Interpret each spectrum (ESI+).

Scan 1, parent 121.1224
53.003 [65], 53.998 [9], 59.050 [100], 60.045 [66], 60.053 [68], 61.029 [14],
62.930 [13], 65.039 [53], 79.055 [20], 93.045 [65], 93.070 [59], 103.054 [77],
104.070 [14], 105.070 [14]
No confident match or formula. Eluted at 7.4 min.

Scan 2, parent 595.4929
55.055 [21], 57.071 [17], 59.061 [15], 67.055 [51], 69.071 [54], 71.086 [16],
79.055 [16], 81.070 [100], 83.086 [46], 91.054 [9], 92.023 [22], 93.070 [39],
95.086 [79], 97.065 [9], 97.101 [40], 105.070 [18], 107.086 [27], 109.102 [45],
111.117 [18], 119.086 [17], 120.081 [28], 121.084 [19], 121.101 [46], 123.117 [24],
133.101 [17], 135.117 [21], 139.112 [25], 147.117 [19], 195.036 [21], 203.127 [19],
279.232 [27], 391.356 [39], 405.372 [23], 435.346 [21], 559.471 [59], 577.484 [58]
Neutral losses: H2O to 577.484. Small ions: 147.117 C11H15+, 139.112 C9H15O+, 133.101 C10H13+, 123.117 C9H15+, 121.101 C9H13+, 120.081 C8H10N+, 119.086 C9H11+, 111.117 C8H15+, 109.102 C8H13+, 107.086 C8H11+, 105.070 C8H9+, 97.101 C7H13+, 97.065 C6H9O+, 95.086 C7H11+, 93.070 C7H9+, 91.054 C7H7+, 83.086 C6H11+, 81.070 C6H9+, 79.055 C6H7+, 71.086 C5H11+, 59.061 C2H7N2+. Possible markers: 120.081 (phenylalanine immonium). Eluted at 7.4 min.

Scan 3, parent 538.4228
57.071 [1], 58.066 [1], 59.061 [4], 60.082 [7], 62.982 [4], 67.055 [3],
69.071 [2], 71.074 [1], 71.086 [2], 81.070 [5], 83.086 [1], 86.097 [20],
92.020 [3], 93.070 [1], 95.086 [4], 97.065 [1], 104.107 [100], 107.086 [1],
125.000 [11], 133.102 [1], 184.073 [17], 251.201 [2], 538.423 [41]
C28H61NO6P+; most likely C28H60NO6P as [M+H]+. No structure assigned. Estimated probability 0.87. Eluted at 7.4 min.
Assigned peaks: 538.423: C28H61NO6P+ precursor; 184.073: C5H15NO4P+; 125.000: C2H6O4P+; 104.107: C5H14NO+; 86.097: C5H12N+; 81.070: C6H9+; 60.082: C3H10N+

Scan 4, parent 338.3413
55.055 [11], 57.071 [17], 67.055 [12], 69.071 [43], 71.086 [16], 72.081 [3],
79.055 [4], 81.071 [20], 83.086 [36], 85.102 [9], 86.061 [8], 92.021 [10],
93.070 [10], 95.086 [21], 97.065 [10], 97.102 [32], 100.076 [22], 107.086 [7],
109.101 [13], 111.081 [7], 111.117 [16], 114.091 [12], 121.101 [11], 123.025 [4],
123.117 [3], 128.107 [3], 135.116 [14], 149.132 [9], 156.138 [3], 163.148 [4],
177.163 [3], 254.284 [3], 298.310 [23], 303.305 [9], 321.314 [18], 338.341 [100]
Tentatively the lipid FA 22:1 amide (C22H43NO, [M+H]+). Estimated probability 0.57. Eluted at 7.4 min.
Assigned peaks: 338.341: C22H44NO+ precursor; 303.305: C22H39+ (loss of H2O + NH3); 298.310: C19H40NO+ (loss of C3H4); 254.284: C17H36N+ (loss of C5H8O); 163.148: C12H19+; 156.138: C9H18NO+; 149.132: C11H17+; 135.116: C10H15+; 128.107: C7H14NO+; 123.117: C9H15+; 121.101: C9H13+; 114.091: C6H12NO+; 111.117: C8H15+; 111.081: C7H11O+; 109.101: C8H13+; 107.086: C8H11+; 100.076: C5H10NO+; 97.102: C7H13+; 97.065: C6H9O+; 95.086: C7H11+; 93.070: C7H9+; 86.061: C4H8NO+; 85.102: C6H13+; 83.086: C6H11+; 81.071: C6H9+; 79.055: C6H7+; 72.081: C4H10N+; 71.086: C5H11+; 69.071: C5H9+; 67.055: C5H7+; 57.071: C4H9+; 55.055: C4H7+

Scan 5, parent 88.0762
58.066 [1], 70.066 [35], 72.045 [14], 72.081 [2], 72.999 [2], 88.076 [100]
C4H10NO+; most likely C4H9NO as [M+H]+. No structure assigned. Estimated probability 0.83. Eluted at 7.4 min.
Assigned peaks: 88.076: C4H10NO+ precursor; 72.045: C3H6NO+ (loss of CH4); 70.066: C4H8N+ (loss of H2O)

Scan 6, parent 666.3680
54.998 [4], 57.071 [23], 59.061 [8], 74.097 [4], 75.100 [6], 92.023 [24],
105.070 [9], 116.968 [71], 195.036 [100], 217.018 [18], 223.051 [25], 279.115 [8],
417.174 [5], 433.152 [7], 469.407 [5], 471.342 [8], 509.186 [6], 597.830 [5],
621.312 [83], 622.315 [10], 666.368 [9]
Neutral losses: C2H7N to 621.312. Small ions: 105.070 C8H9+. Eluted at 7.4 min.

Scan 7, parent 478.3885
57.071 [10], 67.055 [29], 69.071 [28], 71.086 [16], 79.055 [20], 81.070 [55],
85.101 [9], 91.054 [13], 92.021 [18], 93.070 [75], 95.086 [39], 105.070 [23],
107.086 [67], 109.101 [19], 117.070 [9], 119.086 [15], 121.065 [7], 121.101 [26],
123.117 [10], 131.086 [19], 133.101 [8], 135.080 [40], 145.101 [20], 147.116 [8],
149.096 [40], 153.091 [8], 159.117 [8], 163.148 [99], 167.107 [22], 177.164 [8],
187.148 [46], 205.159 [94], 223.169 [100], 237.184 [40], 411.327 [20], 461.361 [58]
Tentative composition C29H52NO4+. Estimated probability 0.52. Eluted at 7.4 min.
Assigned peaks: 411.327: C28H43O2+ (loss of CH9NO2); 223.169: C14H23O2+; 205.159: C14H21O+; 177.164: C13H21+; 167.107: C10H15O2+; 163.148: C12H19+; 159.117: C12H15+; 153.091: C9H13O2+; 149.096: C10H13O+; 147.116: C11H15+; 145.101: C11H13+; 135.080: C9H11O+; 133.101: C10H13+; 131.086: C10H11+; 123.117: C9H15+; 121.101: C9H13+; 121.065: C8H9O+; 119.086: C9H11+; 117.070: C9H9+; 109.101: C8H13+; 107.086: C8H11+; 105.070: C8H9+; 95.086: C7H11+; 93.070: C7H9+; 91.054: C7H7+; 85.101: C6H13+; 81.070: C6H9+; 79.055: C6H7+; 71.086: C5H11+; 69.071: C5H9+; 67.055: C5H7+; 57.071: C4H9+

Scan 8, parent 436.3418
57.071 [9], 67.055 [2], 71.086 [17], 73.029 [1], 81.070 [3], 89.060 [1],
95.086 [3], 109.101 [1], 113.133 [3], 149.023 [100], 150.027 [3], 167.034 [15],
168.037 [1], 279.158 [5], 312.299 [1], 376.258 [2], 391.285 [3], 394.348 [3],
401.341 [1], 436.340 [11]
C26H46NO4+; most likely C26H42O4 as [M+NH4]+. No structure assigned. Estimated probability 0.91. Eluted at 7.4 min.
Assigned peaks: 436.340: C26H46NO4+ precursor; 167.034: C8H7O4+; 149.023: C8H5O3+; 71.086: C5H11+; 57.071: C4H9+
Candidates for C26H42O4 [M+NH4]+, with the chance of each: Dinonyl phthalate, CCCCCCCCCOC(=O)c1ccccc1C(=O)OCCCCCCCCC: 11%; Octyl decyl phthalate, CCCCCCCCCCOC(=O)c1ccccc1C(=O)OCCCCCCCC: 5%; 1-O-heptyl 2-O-undecyl benzene-1,2-dicarboxylate, CCCCCCCCCCCOC(=O)c1ccccc1C(=O)OCCCCCCC: 4%; bis(2-ethylheptyl) benzene-1,2-dicarboxylate, CCCCCC(CC)COC(=O)c1ccccc1C(=O)OCC(CC)CCCCC: 3%; other: 77%

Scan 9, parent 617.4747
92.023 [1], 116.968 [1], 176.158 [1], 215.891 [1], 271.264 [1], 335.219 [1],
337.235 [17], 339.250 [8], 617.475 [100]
Tentative composition C36H66NaO6+. Estimated probability 0.68. Eluted at 7.4 min.
Assigned peaks: 617.475: C36H66NaO6+ precursor; 337.235: C18H34NaO4+; 335.219: C18H32NaO4+

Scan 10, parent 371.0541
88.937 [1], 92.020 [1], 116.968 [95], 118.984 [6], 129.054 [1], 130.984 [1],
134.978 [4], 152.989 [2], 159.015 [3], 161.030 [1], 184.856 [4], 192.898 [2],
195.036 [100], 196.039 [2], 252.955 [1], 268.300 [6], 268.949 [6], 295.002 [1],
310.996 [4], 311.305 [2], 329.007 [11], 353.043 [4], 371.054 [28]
Reads as metal adduct ion. Estimated probability 0.78. Eluted at 7.4 min.

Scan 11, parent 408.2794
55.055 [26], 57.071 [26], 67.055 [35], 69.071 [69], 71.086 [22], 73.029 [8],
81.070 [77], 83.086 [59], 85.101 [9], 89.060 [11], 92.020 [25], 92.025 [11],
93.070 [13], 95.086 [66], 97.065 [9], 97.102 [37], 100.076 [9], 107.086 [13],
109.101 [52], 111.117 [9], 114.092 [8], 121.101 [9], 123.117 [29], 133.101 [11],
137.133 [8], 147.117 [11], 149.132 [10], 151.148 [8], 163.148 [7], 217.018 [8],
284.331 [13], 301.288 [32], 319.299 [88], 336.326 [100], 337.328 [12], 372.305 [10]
Small ions: 163.148 C12H19+, 147.117 C11H15+, 137.133 C10H17+, 133.101 C10H13+, 123.117 C9H15+, 121.101 C9H13+, 114.092 C6H12NO+, 111.117 C8H15+, 109.101 C8H13+, 107.086 C8H11+, 100.076 C5H10NO+, 97.102 C7H13+, 97.065 C6H9O+, 95.086 C7H11+, 93.070 C7H9+, 89.060 C4H9O2+, 85.101 C6H13+, 83.086 C6H11+, 81.070 C6H9+, 73.029 C3H5O2+, 71.086 C5H11+, 69.071 C5H9+, 67.055 C5H7+. Eluted at 7.4 min.

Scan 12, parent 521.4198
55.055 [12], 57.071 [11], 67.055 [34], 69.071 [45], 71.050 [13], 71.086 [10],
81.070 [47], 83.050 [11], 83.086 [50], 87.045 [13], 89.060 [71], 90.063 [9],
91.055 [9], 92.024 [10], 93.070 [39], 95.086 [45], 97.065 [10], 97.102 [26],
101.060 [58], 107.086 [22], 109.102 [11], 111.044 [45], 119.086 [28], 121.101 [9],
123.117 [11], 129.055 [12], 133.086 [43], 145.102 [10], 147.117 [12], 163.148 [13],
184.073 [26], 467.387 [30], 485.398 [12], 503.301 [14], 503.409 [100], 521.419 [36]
Small ions: 145.102 C11H13+, 129.055 C6H9O3+, 123.117 C9H15+, 121.101 C9H13+, 119.086 C9H11+, 111.044 C6H7O2+, 109.102 C8H13+, 107.086 C8H11+, 101.060 C5H9O2+, 97.102 C7H13+, 97.065 C6H9O+, 95.086 C7H11+, 93.070 C7H9+, 91.055 C7H7+, 89.060 C4H9O2+, 87.045 C4H7O2+, 83.086 C6H11+, 83.050 C5H7O+, 81.070 C6H9+, 71.050 C4H7O+, 67.055 C5H7+. Possible markers: 89.060 (polyethylene glycol unit). Eluted at 7.4 min.

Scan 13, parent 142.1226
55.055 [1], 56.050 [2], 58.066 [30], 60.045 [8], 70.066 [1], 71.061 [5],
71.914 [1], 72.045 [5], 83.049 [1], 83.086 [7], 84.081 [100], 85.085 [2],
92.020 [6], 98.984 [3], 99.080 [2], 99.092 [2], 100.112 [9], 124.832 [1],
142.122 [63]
C8H16NO+; most likely C8H15NO as [M+H]+. No structure assigned. Estimated probability 0.72. Eluted at 7.4 min.
Assigned peaks: 142.122: C8H16NO+ precursor; 100.112: C6H14N+ (loss of C2H2O); 84.081: C5H10N+ (loss of C3H6O); 83.086: C6H11+ (loss of C2H5NO); 72.045: C3H6NO+ (loss of C5H10); 60.045: C2H6NO+ (loss of C6H10); 58.066: C3H8N+ (loss of C5H8O)

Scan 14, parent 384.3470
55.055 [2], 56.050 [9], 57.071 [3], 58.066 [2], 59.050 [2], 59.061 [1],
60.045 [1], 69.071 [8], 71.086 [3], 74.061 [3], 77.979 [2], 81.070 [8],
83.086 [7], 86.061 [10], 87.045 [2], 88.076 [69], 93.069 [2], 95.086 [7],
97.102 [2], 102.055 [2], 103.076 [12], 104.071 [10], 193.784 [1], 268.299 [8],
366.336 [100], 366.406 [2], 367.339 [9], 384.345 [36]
C23H46NO3+; most likely C23H45NO3 as [M+H]+. No structure assigned. Eluted at 7.4 min.

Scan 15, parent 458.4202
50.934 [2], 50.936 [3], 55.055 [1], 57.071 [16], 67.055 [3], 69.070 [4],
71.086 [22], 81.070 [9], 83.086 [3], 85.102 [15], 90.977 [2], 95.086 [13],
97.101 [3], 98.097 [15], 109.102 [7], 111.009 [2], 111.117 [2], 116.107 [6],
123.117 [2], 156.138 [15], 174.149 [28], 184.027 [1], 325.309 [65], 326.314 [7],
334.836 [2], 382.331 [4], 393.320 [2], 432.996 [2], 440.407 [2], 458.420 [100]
Ion formula C27H56NO4+; adduct and structure open. Estimated probability 0.98. Eluted at 7.4 min.
Assigned peaks: 458.420: C27H56NO4+ precursor; 174.149: C9H20NO2+; 156.138: C9H18NO+; 116.107: C6H14NO+; 109.102: C8H13+; 98.097: C6H12N+; 97.101: C7H13+; 95.086: C7H11+; 85.102: C6H13+; 83.086: C6H11+; 81.070: C6H9+; 71.086: C5H11+; 69.070: C5H9+; 67.055: C5H7+; 57.071: C4H9+

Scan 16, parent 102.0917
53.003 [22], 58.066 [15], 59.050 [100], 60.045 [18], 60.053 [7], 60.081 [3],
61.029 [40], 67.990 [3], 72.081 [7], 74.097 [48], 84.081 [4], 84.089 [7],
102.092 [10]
Tentative composition C5H12NO+. Estimated probability 0.90. Eluted at 7.3 min.
Assigned peaks: 102.092: C5H12NO+ precursor; 74.097: C4H12N+ (loss of CO); 72.081: C4H10N+ (loss of CH2O); 60.045: C2H6NO+ (loss of C3H6); 59.050: C3H7O+ (loss of C2H5N); 58.066: C3H8N+ (loss of C2H4O)

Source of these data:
Organism: Homo sapiens
MS platform: Q-Exactive MS
Study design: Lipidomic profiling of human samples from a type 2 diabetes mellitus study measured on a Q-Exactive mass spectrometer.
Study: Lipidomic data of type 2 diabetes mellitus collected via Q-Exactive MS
